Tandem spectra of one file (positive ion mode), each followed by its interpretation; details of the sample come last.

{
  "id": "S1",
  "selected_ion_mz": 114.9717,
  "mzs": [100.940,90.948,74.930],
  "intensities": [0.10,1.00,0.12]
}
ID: Reads as inorganic or metal-containing ion. Estimated probability 0.80. Observed at 35 s.

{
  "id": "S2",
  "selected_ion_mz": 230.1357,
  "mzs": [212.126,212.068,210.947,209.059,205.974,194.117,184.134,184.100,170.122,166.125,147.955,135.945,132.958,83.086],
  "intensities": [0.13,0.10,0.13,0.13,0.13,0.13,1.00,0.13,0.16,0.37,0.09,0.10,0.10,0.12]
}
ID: Mass differences fit H2O to 212.126. Observed at 91 s.

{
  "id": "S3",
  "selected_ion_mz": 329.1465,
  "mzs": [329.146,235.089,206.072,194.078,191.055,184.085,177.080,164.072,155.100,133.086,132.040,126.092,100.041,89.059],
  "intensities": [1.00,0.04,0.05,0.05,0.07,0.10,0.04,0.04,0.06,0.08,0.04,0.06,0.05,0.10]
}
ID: Best ion formula, uncertain: C16H22N2NaO4+. Observed at 180 s.

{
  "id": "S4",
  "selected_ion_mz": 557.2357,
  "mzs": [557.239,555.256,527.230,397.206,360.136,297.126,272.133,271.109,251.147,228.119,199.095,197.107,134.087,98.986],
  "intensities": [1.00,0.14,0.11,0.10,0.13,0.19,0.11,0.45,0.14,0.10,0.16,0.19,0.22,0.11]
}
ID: No annotation. Observed at 248 s.

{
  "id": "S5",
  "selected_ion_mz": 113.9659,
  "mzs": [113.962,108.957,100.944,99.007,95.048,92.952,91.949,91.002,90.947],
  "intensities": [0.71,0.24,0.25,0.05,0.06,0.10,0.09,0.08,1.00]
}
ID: Likely iron adduct ion: FeC2H4NO+. Estimated probability 0.96. Observed at 272 s.

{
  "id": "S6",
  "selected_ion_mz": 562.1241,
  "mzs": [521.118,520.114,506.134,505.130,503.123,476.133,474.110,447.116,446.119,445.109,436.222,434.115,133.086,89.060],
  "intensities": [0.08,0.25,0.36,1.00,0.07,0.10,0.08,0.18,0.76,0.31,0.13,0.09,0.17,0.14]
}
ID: Mass differences fit C2H2O to 520.114. Small ions: 133.086 C6H13O3+, 89.060 C4H9O2+. Often a marker: 133.086 (polyethylene glycol unit); isomers are possible. Observed at 278 s.

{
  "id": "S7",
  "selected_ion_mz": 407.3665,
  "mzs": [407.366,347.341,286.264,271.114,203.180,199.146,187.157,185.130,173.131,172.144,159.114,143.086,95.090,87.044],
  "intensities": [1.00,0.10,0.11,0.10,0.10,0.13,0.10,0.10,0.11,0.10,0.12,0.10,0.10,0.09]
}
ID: Best ion formula, uncertain: C30H47+. Another ion of the same compound would help confirm this. Observed at 478 s.

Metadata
Species: Homo sapiens
Acquired on: maXis impact HD
This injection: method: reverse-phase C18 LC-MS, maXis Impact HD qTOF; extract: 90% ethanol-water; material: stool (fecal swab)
Title: American Gut Phase 1 - Metabolomics
MassIVE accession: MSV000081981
